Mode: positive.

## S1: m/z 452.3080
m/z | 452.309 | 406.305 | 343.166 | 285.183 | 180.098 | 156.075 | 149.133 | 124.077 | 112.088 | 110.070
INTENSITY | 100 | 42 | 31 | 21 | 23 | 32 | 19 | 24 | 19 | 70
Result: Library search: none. Formula: undetermined. RT 347 s.

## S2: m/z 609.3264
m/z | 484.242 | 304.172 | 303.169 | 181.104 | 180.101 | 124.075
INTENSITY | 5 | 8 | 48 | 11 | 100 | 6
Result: Likely formula C33H44N4O7 ([M+H]+, ion C33H45N4O7+). Class: Tetrapyrroles and derivatives. (p = 0.87). RT 353 s.
Possible structures for C33H44N4O7 [M+H]+ (probability): CCC1=C(C)C(Cc2[nH]c(Cc3[nH]c(CC4NC(=O)C(C)=C4CCO)c(C)c3CCC(=O)O)c(CCC(=O)O)c2C)NC1=O: 30% | CC=C1C(=O)NC(Cc2[nH]c(Cc3[nH]c(=CC4NC(=O)C(C)C4CC)c(=CO)c3CCC(=O)O)c(CCC(=O)O)c2C)C1C: 4% | CCC1C(=O)NC(Cc2[nH]c(Cc3[nH]c(C=C4NC(=O)C(C)C4CC)c(C)c3CCC(=O)O)c(CCC(=O)O)c2C)C1=CO: 4% | not listed: 62%
Peak assignments: 124.075 C7H10NO+ | 180.101 C10H14NO2+ | 303.169 C17H23N2O3+ | 484.242 C26H34N3O6+

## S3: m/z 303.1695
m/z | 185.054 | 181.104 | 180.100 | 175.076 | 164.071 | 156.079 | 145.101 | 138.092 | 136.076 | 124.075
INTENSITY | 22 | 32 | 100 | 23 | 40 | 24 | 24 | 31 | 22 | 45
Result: Ion formula probably C17H23N2O3+. A better scan would help confirm this. RT 367 s.

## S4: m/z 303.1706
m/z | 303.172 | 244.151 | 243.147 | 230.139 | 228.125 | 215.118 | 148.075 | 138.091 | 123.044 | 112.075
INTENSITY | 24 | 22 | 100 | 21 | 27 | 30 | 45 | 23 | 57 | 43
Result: Ion formula probably C17H23N2O3+. (p = 0.67). RT 386 s.
Peak assignments: 112.075 C6H10NO+ | 123.044 C7H7O2+ | 138.091 C8H12NO+ | 148.075 C9H10NO+ | 215.118 C13H15N2O+ | 228.125 C14H16N2O+• | 243.147 C15H19N2O+ | 303.172 C17H23N2O3+ (precursor)

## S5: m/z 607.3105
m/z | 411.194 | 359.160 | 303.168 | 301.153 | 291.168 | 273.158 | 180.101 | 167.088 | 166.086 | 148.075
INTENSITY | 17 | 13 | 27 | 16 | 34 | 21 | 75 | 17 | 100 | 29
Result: Ion formula probably C33H43N4O7+. Class: Tetrapyrroles and derivatives. (p = 0.88). RT 379 s.
Peak assignments: 148.075 C9H10NO+ | 166.086 C9H12NO2+ | 180.101 C10H14NO2+ | 273.158 C16H21N2O2+ | 291.168 C16H23N2O3+ | 301.153 C17H21N2O3+ | 303.168 C17H23N2O3+ | 359.160 C19H23N2O5+ | 411.194 C28H27O3+

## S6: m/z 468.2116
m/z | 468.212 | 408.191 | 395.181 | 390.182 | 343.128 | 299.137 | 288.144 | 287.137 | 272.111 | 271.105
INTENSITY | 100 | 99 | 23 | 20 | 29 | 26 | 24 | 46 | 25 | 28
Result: Ion formula probably C25H30N3O6+. (p = 0.76). RT 378 s.
Peak assignments: 271.105 C12H17NO6+• | 272.111 C12H18NO6+ | 287.137 C16H19N2O3+ | 288.144 C13H22NO6+ | 299.137 C17H19N2O3+ | 343.128 C18H19N2O5+ | 395.181 C22H25N3O4+• | 408.191 C23H26N3O4+ | 468.212 C25H30N3O6+ (precursor)

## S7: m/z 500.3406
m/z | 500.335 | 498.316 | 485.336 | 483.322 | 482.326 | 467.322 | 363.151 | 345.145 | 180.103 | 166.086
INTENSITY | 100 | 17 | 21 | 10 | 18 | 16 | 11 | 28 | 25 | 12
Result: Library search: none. Formula: undetermined. RT 358 s.

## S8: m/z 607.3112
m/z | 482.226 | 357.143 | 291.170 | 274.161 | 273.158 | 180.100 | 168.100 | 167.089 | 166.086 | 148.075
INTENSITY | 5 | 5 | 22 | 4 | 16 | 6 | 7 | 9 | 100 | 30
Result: Likely formula C33H42N4O7 ([M+H]+, ion C33H43N4O7+). Class: Tetrapyrroles and derivatives. (p = 0.72). RT 384 s.
Peak assignments: 148.075 C9H10NO+ | 166.086 C9H12NO2+ | 273.158 C16H21N2O2+ | 291.170 C16H23N2O3+ | 357.143 C19H21N2O5+ | 482.226 C26H32N3O6+

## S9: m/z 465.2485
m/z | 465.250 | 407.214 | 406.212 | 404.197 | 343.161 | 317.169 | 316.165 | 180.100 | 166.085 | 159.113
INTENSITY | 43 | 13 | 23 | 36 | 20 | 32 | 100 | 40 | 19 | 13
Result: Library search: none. Formula: undetermined. RT 352 s.

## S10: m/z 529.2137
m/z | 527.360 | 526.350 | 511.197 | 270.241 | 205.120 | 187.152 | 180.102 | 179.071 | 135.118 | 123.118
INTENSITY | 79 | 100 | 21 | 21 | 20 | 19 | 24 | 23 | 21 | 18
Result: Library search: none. Formula: undetermined. RT 404 s.

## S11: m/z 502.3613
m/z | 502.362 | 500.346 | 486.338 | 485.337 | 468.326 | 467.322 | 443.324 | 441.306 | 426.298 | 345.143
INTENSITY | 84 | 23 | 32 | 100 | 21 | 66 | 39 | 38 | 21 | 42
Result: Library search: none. Formula: undetermined. Losses from the precursor: H2O + NH3 to 467.322. RT 355 s.

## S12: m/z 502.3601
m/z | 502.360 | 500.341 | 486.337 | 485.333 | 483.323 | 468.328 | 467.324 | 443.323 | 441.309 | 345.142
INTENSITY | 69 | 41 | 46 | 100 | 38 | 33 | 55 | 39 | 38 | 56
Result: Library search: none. Formula: undetermined. Losses from the precursor: NH3 to 485.333, H2O + NH3 to 467.324. RT 356 s.

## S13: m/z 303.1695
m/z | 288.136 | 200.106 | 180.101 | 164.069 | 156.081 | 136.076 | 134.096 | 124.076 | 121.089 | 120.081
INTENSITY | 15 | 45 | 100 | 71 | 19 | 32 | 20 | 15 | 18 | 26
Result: Ion formula probably C17H23N2O3+. A better scan would help confirm this. (p = 0.75). RT 360 s.
Peak assignments: 120.081 C8H10N+ | 121.089 C8H11N+• | 124.076 C7H10NO+ | 134.096 C9H12N+ | 136.076 C8H10NO+ | 156.081 C11H10N+ | 164.069 C9H10NO2+ | 180.101 C10H14NO2+ | 200.106 C13H14NO+

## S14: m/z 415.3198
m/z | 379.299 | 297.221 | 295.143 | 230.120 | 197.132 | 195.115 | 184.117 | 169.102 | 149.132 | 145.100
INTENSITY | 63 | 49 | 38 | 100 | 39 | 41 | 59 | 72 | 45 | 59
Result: Ion formula probably C27H43O3+. Some main peaks are unassigned, so the spectrum may be mixed. RT 404 s.

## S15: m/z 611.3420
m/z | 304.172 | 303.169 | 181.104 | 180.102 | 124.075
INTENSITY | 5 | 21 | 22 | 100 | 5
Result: Likely formula C33H46N4O7 ([M+H]+, ion C33H47N4O7+). Class: Tetrapyrroles and derivatives. (p = 0.84). RT 367 s.
Peak assignments: 124.075 C7H10NO+ | 180.102 C10H14NO2+ | 303.169 C17H23N2O3+

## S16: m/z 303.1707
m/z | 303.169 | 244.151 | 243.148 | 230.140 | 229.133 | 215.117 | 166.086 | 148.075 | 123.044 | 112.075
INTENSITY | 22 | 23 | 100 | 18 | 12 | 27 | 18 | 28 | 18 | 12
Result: Tentatively CCC1=C(C)C(=O)NC1=Cc1[nH]c(C)c(CCC(=O)O)c1C or a related isomer (C17H22N2O3, [M+H]+). Class: Tetrapyrroles and derivatives. (p = 0.51). RT 388 s.
Possible structures for C17H22N2O3 [M+H]+ (probability): CCC1=C(C)C(=O)NC1=Cc1[nH]c(C)c(CCC(=O)O)c1C: 10% | CCC1=C(CC)C(=Cc2[nH]cc(CCC(=O)O)c2C)NC1=O: 4% | CCC1=C(C)C(=O)NC1=Cc1cc(C)c(CCCC(=O)O)[nH]1: 3% | not listed: 83%
Peak assignments: 112.075 C6H10NO+ | 123.044 C7H7O2+ | 148.075 C9H10NO+ | 166.086 C9H12NO2+ | 215.117 C13H15N2O+ | 229.133 C14H17N2O+ | 230.140 C14H18N2O+• | 243.148 C15H19N2O+ | 303.169 C17H23N2O3+ (precursor)

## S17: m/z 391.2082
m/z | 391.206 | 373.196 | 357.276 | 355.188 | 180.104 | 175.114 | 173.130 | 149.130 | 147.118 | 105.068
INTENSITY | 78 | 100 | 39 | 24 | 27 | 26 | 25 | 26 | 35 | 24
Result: Ion formula probably C20H32NaO6+. RT 353 s.

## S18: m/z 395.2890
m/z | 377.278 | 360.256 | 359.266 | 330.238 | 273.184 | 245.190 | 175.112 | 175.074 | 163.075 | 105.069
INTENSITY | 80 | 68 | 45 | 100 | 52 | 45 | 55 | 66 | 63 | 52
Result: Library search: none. Formula: undetermined. Losses from the precursor: H2O to 377.278, 2 H2O to 359.266. By mass alone: 105.069 C8H9+. RT 381 s.

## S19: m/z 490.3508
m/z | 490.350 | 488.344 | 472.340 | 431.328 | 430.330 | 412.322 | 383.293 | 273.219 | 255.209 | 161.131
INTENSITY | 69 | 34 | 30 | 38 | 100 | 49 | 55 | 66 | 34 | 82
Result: Ion formula probably C29H48NO5+. RT 370 s.

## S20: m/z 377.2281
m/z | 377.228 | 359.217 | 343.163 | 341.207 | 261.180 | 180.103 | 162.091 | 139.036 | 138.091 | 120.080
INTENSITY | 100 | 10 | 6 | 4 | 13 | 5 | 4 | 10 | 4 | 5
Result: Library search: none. Formula: undetermined. Losses from the precursor: H2O to 359.217, 2 H2O to 341.207. RT 354 s.

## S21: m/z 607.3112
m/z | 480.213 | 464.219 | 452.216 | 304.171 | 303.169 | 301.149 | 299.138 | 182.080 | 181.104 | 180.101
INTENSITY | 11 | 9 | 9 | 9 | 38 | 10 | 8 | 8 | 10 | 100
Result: Ion formula probably C33H43N4O7+. Class: Tetrapyrroles and derivatives. (p = 0.82). RT 369 s.
Peak assignments: 180.101 C10H14NO2+ | 182.080 C9H12NO3+ | 299.138 C17H19N2O3+ | 301.149 C12H21N4O5+ | 303.169 C17H23N2O3+ | 452.216 C25H30N3O5+

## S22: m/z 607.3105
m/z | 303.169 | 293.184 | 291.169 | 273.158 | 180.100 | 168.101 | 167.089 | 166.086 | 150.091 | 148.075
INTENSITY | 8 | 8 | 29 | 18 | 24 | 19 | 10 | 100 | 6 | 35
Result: Likely formula C33H42N4O7 ([M+H]+, ion C33H43N4O7+). Class: Tetrapyrroles and derivatives. (p = 0.71). RT 383 s.
Peak assignments: 148.075 C9H10NO+ | 150.091 C9H12NO+ | 166.086 C9H12NO2+ | 168.101 C9H14NO2+ | 273.158 C16H21N2O2+ | 291.169 C16H23N2O3+ | 293.184 C16H25N2O3+ | 303.169 C17H23N2O3+

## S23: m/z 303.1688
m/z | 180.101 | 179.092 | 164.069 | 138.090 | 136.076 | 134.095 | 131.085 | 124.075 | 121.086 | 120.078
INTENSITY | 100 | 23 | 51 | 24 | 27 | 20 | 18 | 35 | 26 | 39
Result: Ion formula probably C17H23N2O3+. A better scan would help confirm this. (p = 0.67). RT 356 s.
Peak assignments: 121.086 C5H13O3+ | 124.075 C7H10NO+ | 131.085 C10H11+ | 136.076 C8H10NO+ | 180.101 C10H14NO2+

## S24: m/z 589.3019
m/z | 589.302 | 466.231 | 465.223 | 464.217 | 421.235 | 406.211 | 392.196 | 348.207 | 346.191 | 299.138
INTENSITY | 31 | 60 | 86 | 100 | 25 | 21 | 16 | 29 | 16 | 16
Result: Likely formula C33H40N4O6 ([M+H]+, ion C33H41N4O6+). Class: Tetrapyrroles and derivatives. (p = 0.87). RT 367 s.
Possible structures for C33H40N4O6 [M+H]+ (probability): CC=C1C(=CC2=NC(=Cc3[nH]c(CC4NC(=O)C(CC)=C4C)c(C)c3CCC(=O)O)C(CCC(=O)O)=C2C)NC(=O)C1C (in silico): 13% | not listed: 87%
Peak assignments: 299.138 C17H19N2O3+ | 346.191 C22H24N3O+ | 348.207 C22H26N3O+ | 392.196 C23H26N3O3+ | 406.211 C24H28N3O3+ | 464.217 C26H30N3O5+ | 465.223 C28H33O6+ | 466.231 C26H32N3O5+ | 589.302 C33H41N4O6+ (precursor)

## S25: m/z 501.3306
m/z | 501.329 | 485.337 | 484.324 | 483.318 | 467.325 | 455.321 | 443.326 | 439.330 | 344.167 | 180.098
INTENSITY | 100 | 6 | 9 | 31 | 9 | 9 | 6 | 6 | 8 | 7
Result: Ion formula probably C27H46N2NaO5+. (p = 0.53). RT 386 s.
Peak assignments: 180.098 C8H15NNaO2+ | 439.330 C26H44N2NaO2+ | 455.321 C26H44N2NaO3+ | 483.318 C27H44N2NaO4+ | 501.329 C27H46N2NaO5+ (precursor)

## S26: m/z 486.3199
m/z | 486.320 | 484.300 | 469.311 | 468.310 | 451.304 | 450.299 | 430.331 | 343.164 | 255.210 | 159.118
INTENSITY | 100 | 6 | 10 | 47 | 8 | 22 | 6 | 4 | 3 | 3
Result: Ion formula probably C29H44NO5+. (p = 0.53). RT 378 s.
Peak assignments: 255.210 C19H27+ | 430.331 C27H44NO3+ | 450.299 C29H40NO3+ | 468.310 C29H42NO4+ | 486.320 C29H44NO5+ (precursor)

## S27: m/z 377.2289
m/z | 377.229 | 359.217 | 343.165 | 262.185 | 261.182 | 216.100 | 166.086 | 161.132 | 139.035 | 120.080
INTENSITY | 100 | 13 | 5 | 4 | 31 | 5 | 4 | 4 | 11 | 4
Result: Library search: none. Formula: undetermined. Losses from the precursor: H2O to 359.217. By mass alone: 161.132 C12H17+, 120.080 C8H10N+. RT 352 s.

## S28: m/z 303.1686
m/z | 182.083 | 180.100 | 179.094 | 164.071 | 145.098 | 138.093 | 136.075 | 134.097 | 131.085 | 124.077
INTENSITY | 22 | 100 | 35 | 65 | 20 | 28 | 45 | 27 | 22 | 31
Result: Ion formula probably C17H23N2O3+. A better scan would help confirm this. (p = 0.63). RT 354 s.
Peak assignments: 131.085 C10H11+ | 136.075 C8H10NO+ | 164.071 C9H10NO2+ | 179.094 C10H13NO2+• | 182.083 C12H10N2+•

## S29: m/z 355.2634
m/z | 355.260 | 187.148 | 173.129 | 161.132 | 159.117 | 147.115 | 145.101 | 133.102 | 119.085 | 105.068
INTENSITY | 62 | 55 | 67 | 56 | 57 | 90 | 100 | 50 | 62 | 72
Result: Ion formula C24H35O2+; adduct and structure open. RT 396 s.

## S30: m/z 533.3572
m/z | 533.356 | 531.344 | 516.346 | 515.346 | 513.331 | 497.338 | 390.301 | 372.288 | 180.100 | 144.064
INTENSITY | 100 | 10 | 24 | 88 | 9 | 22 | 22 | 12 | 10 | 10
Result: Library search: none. Formula: undetermined. Losses from the precursor: H2O to 515.346. RT 387 s.

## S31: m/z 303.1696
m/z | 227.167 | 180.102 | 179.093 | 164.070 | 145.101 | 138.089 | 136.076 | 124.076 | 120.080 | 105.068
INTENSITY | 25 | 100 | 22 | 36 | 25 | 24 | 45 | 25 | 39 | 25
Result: Ion formula probably C17H23N2O3+. RT 366 s.

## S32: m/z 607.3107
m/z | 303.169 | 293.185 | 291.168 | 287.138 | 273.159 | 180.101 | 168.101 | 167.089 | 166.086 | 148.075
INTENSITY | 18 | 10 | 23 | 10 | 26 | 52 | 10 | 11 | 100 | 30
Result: Likely formula C33H42N4O7 ([M+H]+, ion C33H43N4O7+). Class: Tetrapyrroles and derivatives. (p = 0.89). RT 381 s.
Peak assignments: 148.075 C9H10NO+ | 166.086 C9H12NO2+ | 168.101 C9H14NO2+ | 180.101 C10H14NO2+ | 273.159 C16H21N2O2+ | 287.138 C16H19N2O3+ | 293.185 C16H25N2O3+ | 303.169 C17H23N2O3+

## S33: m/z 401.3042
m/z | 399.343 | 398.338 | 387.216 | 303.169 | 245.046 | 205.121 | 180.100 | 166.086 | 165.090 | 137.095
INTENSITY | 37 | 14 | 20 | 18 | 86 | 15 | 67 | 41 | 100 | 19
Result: Ion formula probably C26H41O3+. Some main peaks are unassigned, so the spectrum may be mixed. RT 383 s.

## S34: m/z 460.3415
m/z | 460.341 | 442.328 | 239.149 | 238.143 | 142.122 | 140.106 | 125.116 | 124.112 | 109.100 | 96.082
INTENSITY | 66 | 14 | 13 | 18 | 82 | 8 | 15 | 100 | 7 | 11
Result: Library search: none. Formula: undetermined. By mass alone: 124.112 C8H14N+, 109.100 C8H13+. RT 392 s.

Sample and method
The study covers: Homo sapiens, Rattus norvegicus
Acquired on: maXis
Preparation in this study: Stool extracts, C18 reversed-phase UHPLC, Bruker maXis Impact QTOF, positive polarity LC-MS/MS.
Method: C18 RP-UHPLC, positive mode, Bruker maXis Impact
Material: stool
Title: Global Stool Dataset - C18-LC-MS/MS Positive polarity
